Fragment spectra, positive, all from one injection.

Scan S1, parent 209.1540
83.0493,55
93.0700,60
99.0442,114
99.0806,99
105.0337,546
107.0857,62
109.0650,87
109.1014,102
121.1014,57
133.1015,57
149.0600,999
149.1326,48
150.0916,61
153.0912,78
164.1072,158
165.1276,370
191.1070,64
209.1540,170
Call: Ion C13H21O2+, likely [M+H]+ of C13H20O2; structure open. It comes off at 3.3 min.

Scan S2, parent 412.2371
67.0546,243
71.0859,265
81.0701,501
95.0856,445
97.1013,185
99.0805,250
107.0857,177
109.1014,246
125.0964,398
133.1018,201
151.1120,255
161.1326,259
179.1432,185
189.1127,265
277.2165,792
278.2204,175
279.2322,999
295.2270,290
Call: Ion C18H38NO7S+, likely [M+NH4]+ of C18H34O7S; structure open. It comes off at 3.4 min.
Peak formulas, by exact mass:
m/z 67.0546 C5H7+
m/z 71.0859 C5H11+
m/z 81.0701 C6H9+
m/z 95.0856 C7H11+
m/z 97.1013 C7H13+
m/z 99.0805 C6H11O+
m/z 107.0857 C8H11+
m/z 109.1014 C8H13+
m/z 125.0964 C8H13O+
m/z 133.1018 C10H13+
m/z 151.1120 C10H15O+
m/z 161.1326 C12H17+
m/z 179.1432 C12H19O+
m/z 189.1127 C9H17O4+

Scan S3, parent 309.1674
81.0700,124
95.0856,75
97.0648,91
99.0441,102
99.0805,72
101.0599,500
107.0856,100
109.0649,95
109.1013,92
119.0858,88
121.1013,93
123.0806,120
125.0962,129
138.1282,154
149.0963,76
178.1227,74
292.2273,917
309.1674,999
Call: Ion formula probably C15H26NaO5+. The call may need more than this one scan. It comes off at 3.4 min.
Peak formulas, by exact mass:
m/z 81.0700 C6H9+
m/z 95.0856 C7H11+
m/z 97.0648 C6H9O+
m/z 99.0441 C5H7O2+
m/z 99.0805 C6H11O+
m/z 101.0599 C5H9O2+
m/z 107.0856 C8H11+
m/z 109.0649 C7H9O+
m/z 109.1013 C8H13+
m/z 119.0858 C9H11+
m/z 121.1013 C9H13+
m/z 123.0806 C8H11O+
m/z 125.0962 C8H13O+
m/z 149.0963 C10H13O+
m/z 309.1674 C15H26NaO5+ (precursor)

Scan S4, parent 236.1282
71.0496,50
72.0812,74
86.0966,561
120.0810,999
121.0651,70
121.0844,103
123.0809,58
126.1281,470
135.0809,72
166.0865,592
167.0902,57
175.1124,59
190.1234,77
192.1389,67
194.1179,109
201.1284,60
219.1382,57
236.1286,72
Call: [M+H]+ of C13H17NO3, probably Phe-C4:0, CCCC(=O)NC(Cc1ccccc1)C(=O)O. It comes off at 3.4 min.
Peak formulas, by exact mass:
m/z 71.0496 C4H7O+ (piece *C(=O)CCC)
m/z 72.0812 C4H10N+
m/z 86.0966 C5H12N+
m/z 120.0810 C8H10N+ phenylalanine immonium
m/z 121.0651 C8H9O+
m/z 123.0809 C8H11O+
m/z 135.0809 C9H11O+
m/z 166.0865 C9H12NO2+ (piece *NC(Cc1ccccc1)C(=O)O)
m/z 175.1124 C12H15O+ loss of CH3NO2
m/z 190.1234 C12H16NO+ loss of CH2O2
m/z 192.1389 C12H18NO+ loss of CO2
m/z 194.1179 C11H16NO2+ loss of C2H2O
m/z 236.1286 C13H18NO3+ (precursor)
Ranked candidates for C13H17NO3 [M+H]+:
Phe-C4:0, CCCC(=O)NC(Cc1ccccc1)C(=O)O, p=0.71
2-(2-methylpropanoylamino)-3-phenylpropanoic acid, CC(C)C(=O)NC(Cc1ccccc1)C(=O)O, p=0.05
none of these, p=0.24

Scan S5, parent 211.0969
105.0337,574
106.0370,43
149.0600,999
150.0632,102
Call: [M+H]+ of C11H14O4; a weak lead is 2-(2-Hydroxyethoxy)ethyl benzoate, O=C(OCCOCCO)c1ccccc1 or something close to it. It comes off at 3.4 min.
Peak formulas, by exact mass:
m/z 105.0337 C7H5O+
m/z 149.0600 C9H9O2+ loss of C2H6O2
Ranked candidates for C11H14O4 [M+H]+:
2-(2-Hydroxyethoxy)ethyl benzoate, O=C(OCCOCCO)c1ccccc1, p=0.44
none of these, p=0.56

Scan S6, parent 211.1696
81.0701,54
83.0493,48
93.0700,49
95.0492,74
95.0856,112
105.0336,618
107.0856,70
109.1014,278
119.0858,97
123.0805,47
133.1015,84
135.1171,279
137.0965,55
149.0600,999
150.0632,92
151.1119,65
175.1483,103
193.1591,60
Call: Ion C13H23O2+, likely [M+H]+ of C13H22O2; structure open. It comes off at 3.4 min.

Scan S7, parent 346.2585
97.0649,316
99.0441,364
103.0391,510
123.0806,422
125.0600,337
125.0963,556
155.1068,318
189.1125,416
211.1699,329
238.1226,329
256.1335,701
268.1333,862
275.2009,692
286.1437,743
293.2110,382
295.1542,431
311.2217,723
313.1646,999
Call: Ion C18H36NO5+, likely [M+NH4]+ of C18H32O5; structure open. This scan alone may not settle the call. It comes off at 3.5 min.
Peak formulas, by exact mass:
m/z 97.0649 C6H9O+
m/z 99.0441 C5H7O2+
m/z 103.0391 C4H7O3+
m/z 123.0806 C8H11O+
m/z 125.0600 C7H9O2+
m/z 125.0963 C8H13O+
m/z 155.1068 C9H15O2+
m/z 189.1125 C9H17O4+
m/z 211.1699 C13H23O2+
m/z 275.2009 C18H27O2+ loss of H9NO3
m/z 293.2110 C18H29O3+ loss of 2 H2O + NH3
m/z 311.2217 C18H31O4+ loss of H2O + NH3

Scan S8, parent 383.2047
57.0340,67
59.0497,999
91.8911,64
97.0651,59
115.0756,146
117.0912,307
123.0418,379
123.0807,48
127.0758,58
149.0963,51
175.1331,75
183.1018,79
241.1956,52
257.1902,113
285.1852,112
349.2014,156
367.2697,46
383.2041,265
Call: Ion C18H32NaO7+, likely [M+Na]+ of C18H32O7; structure open. Another ion of the same compound would help confirm this. It comes off at 3.5 min.
Peak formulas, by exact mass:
m/z 57.0340 C3H5O+
m/z 59.0497 C3H7O+
m/z 97.0651 C6H9O+
m/z 115.0756 C6H11O2+
m/z 117.0912 C6H13O2+
m/z 123.0418 C5H8NaO2+
m/z 123.0807 C8H11O+
m/z 127.0758 C7H11O2+
m/z 149.0963 C10H13O+
m/z 175.1331 C9H19O3+
m/z 183.1018 C10H15O3+
m/z 383.2041 C18H32NaO7+ (precursor)

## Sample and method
Source: Homo sapiens
Instrument: Q Exactive
Study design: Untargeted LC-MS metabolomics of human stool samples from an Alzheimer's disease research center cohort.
Material: stool
Data set: U19 Stanford ADRC Samples
Keywords: metabolomics, stool samples
